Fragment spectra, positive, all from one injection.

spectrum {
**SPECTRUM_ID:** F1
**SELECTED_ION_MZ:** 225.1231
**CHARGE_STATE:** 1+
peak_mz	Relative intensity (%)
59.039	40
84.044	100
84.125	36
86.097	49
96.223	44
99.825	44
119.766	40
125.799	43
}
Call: The ion is C11H17N2O3+. Some main peaks are unassigned, so the spectrum may be mixed. RT 18.1 min. Energy setting: 50.

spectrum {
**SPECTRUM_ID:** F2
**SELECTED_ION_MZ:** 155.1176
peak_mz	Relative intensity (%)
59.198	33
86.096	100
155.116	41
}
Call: The ion is C8H15N2O+. A better scan would help confirm this. (p = 0.97). RT 18.1 min. Energy setting: 50.

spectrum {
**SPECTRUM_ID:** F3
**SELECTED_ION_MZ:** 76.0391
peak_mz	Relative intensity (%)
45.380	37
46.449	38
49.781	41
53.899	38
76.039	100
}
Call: Best ion formula, uncertain: C2H6NO2+. A better scan would help confirm this. RT 18.1 min. Energy setting: 50.

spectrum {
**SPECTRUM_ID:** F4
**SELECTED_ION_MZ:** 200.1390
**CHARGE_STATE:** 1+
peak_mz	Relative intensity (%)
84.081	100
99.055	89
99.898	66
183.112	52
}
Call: Likely formula C9H17N3O2 ([M+H]+, ion C9H18N3O2+). (p = 0.71). RT 18.1 min. Energy setting: 50.

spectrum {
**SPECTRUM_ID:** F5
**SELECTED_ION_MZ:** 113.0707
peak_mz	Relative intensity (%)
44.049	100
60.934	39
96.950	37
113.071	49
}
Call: Best ion formula, uncertain: C5H9N2O+. (p = 0.89). RT 18.1 min. Energy setting: 50.

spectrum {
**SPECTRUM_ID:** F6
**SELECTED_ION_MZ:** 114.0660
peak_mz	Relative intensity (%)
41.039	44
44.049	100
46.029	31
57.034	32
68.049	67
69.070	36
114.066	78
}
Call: Likely formula C4H7N3O ([M+H]+, ion C4H8N3O+). (p = 0.88) The spectrum may be mixed. RT 18.1 min. Energy setting: 50.
Ranked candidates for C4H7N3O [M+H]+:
Creatinine, CN1CC(=O)NC1=N 16%
other 84%

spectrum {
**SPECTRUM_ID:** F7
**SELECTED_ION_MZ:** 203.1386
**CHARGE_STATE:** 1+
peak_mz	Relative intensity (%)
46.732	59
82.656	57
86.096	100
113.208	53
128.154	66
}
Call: The ion is C9H19N2O3+. A better scan would help confirm this. Some main peaks are unassigned, so the spectrum may be mixed. RT 18.1 min. Energy setting: 50.

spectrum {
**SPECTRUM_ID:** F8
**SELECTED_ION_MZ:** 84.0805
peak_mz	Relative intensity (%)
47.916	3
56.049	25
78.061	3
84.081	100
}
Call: Likely formula C5H9N ([M+H]+, ion C5H10N+). (p = 0.75). RT 18.2 min. Energy setting: 50.

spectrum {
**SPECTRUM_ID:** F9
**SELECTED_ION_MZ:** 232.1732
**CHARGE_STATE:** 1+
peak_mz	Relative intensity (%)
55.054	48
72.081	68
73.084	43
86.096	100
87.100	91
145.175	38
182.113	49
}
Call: The ion is C11H23N2O3+. The selected precursor is its M+1 isotope peak. RT 18.2 min. Energy setting: 50.

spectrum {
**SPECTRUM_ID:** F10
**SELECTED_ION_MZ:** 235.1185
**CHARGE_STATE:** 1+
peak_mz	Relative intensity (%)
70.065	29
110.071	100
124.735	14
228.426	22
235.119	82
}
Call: Likely Cyclo(his-pro), O=C1C(Cc2cnc[nH]2)N=C(O)C2CCCN12 (C11H14N4O2, [M+H]+). Likely class: Carboxylic acids and derivatives. (p = 0.88). RT 18.2 min. Energy setting: 50.
Ranked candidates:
Cyclo(his-pro), O=C1C(Cc2cnc[nH]2)N=C(O)C2CCCN12 as [M+H]+ 88%
Pro-His, O=C(O)C(Cc1cnc[nH]1)NC(=O)C1CCCN1 as [M+H-H2O]+ 5%
other 7%

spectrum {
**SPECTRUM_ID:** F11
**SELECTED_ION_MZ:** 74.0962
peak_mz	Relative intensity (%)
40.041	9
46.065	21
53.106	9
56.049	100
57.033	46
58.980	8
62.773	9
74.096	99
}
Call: The ion is C4H12N+. A better scan would help confirm this. The spectrum may be mixed. RT 18.2 min. Energy setting: 50.

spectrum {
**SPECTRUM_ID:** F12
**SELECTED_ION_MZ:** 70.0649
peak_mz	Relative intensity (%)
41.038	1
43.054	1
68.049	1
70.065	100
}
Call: The ion is C4H8N+. (p = 0.99). RT 18.2 min. Energy setting: 50.

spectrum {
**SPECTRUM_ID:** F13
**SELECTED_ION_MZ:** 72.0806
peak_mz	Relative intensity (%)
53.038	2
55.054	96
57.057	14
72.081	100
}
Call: The ion is C4H10N+. (p = 1.00). RT 18.2 min. Energy setting: 50.

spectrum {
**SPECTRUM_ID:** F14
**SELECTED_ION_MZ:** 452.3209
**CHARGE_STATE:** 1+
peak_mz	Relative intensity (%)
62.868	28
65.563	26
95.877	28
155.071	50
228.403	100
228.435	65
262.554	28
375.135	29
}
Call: The ion is C22H46NO8+. A better scan would help confirm this. Some main peaks are unassigned, so the spectrum may be mixed. RT 18.2 min. Energy setting: 50.

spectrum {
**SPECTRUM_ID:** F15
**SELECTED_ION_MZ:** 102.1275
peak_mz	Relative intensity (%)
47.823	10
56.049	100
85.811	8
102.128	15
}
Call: The ion is C6H16N+. A better scan would help confirm this. The spectrum may be mixed. RT 18.2 min. Energy setting: 50.

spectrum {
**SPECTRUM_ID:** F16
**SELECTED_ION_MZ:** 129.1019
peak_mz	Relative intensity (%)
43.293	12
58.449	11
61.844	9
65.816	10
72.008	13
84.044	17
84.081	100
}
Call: Likely formula C6H12N2O ([M+H]+, ion C6H13N2O+). Likely class: Carboxylic acids and derivatives. (p = 0.83). RT 18.2 min. Energy setting: 50.
Ranked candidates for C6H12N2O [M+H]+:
NC1CCCCNC1=O 33%
other 67%

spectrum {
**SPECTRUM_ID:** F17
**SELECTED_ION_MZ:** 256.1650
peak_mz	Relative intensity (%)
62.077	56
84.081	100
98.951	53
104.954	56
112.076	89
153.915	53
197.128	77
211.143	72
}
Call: Best ion formula, uncertain: C12H22N3O3+. A better scan would help confirm this. (p = 0.87). RT 18.2 min. Energy setting: 50.

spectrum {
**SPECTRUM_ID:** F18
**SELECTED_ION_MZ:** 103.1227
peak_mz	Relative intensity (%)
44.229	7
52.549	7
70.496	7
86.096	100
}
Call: Likely formula C5H14N2 ([M+H]+, ion C5H15N2+). Likely class: Organonitrogen compounds. A better scan would help confirm this. (p = 0.90). RT 18.2 min. Energy setting: 50.
Ranked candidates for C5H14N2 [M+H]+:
Cadaverine, NCCCCCN 38%
Dimethylaminopropylamine, CN(C)CCCN 3%
other 59%

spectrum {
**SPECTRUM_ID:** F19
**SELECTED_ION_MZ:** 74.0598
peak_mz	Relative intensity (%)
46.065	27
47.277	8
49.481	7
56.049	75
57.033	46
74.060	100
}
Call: Likely formula C3H7NO ([M+H]+, ion C3H8NO+). (p = 0.89). RT 18.2 min. Energy setting: 50.
Ranked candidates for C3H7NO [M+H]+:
Aminoacetone, CC(=O)CN 39%
Propanamide, CCC(N)=O 9%
2-aminoprop-2-en-1-ol, C=C(N)CO 3%
other 49%

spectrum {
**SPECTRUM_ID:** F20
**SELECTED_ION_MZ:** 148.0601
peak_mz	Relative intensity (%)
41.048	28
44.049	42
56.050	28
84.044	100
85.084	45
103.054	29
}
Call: [M+H]+ of C5H9NO4; best candidate, uncertain: glutamic acid, NC(CCC(=O)O)C(=O)O. Likely class: Carboxylic acids and derivatives. (p = 0.59) The spectrum may be mixed. RT 18.2 min. Energy setting: 50.
Ranked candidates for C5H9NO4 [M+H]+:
glutamic acid, NC(CCC(=O)O)C(=O)O 59%
other 41%

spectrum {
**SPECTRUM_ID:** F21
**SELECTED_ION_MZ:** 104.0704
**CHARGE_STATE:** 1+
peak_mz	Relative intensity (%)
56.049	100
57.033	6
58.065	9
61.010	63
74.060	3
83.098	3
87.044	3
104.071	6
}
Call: Likely formula C4H9NO2 ([M+H]+, ion C4H10NO2+). (p = 0.86). RT 18.2 min. Energy setting: 50.
Ranked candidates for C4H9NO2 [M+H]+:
(3-aminooxetan-3-yl)methanol, NC1(CO)COC1 11%
other 89%

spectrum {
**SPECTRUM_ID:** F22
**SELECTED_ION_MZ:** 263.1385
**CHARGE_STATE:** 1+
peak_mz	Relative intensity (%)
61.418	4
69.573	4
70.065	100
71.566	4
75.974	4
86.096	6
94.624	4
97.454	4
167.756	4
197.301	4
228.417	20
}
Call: Best ion formula, uncertain: C14H19N2O3+. (p = 0.52). RT 18.2 min. Energy setting: 50.
Ranked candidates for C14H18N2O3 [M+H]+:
Prolylyphenylalanine, O=C(O)C(Cc1ccccc1)NC(=O)C1CCCN1 29%
other 71%

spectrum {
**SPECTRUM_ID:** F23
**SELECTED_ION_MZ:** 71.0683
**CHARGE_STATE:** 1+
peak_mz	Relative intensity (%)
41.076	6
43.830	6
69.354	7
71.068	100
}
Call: Best ion formula, uncertain: C4H8N+. The selected precursor is its M+1 isotope peak. RT 18.2 min. Energy setting: 50.

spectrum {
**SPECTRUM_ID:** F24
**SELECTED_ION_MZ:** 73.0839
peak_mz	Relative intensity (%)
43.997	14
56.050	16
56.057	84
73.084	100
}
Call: The ion is C4H10N+. The selected precursor is its M+1 isotope peak. RT 18.2 min. Energy setting: 50.

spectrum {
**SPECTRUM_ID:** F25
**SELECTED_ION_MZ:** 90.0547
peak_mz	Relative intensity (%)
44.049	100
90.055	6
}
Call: Likely formula C3H7NO2 ([M+H]+, ion C3H8NO2+). A better scan would help confirm this. (p = 0.71). RT 18.2 min. Energy setting: 50.
Ranked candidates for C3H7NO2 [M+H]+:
Alanine, CC(N)C(=O)O 31%
Sarcosine, CNCC(=O)O 3%
beta-Alanine, NCCC(=O)O 3%
other 63%

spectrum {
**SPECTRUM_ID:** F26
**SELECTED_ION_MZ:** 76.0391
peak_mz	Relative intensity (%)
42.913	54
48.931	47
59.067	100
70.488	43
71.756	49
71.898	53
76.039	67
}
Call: Best ion formula, uncertain: C2H6NO2+. A better scan would help confirm this. Some main peaks are unassigned, so the spectrum may be mixed. RT 18.2 min. Energy setting: 50.

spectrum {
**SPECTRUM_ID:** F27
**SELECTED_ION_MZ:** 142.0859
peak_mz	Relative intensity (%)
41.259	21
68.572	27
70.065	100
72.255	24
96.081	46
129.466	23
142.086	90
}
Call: The ion is C7H12NO2+. (p = 1.00). RT 18.2 min. Energy setting: 50.
Ranked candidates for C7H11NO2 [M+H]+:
CC1OC(=O)C2CCCN12 18%
other 82%

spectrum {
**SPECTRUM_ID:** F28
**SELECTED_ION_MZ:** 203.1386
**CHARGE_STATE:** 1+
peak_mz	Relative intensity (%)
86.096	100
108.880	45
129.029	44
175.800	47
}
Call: Best ion formula, uncertain: C9H19N2O3+. Some main peaks are unassigned, so the spectrum may be mixed. RT 18.2 min. Energy setting: 50.

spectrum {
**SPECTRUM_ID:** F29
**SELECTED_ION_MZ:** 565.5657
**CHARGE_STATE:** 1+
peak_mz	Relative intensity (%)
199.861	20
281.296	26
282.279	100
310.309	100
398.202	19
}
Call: The ion is C36H73N2O2+. RT 18.2 min. Energy setting: 50.

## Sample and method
Organism or sample type: Escherichia coli
Acquired on: Thermo Orbitrap Exploris 240
Sample metadata: time: 4 h; strain: clinical isolate; treatment: untreated growth control; material: culture supernatant
Title: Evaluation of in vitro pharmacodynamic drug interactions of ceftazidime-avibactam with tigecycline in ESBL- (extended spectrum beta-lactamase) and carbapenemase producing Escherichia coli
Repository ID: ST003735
